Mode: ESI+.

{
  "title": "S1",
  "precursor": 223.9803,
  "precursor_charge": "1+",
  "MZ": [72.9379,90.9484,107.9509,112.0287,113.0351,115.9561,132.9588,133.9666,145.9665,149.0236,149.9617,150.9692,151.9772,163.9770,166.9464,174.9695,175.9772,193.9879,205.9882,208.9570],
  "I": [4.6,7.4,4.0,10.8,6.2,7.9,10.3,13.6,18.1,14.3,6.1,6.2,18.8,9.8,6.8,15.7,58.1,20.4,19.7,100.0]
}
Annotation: Reads as inorganic or metal-containing ion. Confidence 0.80. tR 1.7 min.

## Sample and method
Species: Mus musculus
Acquired on: Q-Exactive
Study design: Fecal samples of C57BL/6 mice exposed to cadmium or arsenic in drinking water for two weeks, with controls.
Sample metadata: material: feces; strain: C57BL/6; time: 2 weeks exposure; method: nanoLC Q-Exactive positive DDA; medium: drinking water
Project: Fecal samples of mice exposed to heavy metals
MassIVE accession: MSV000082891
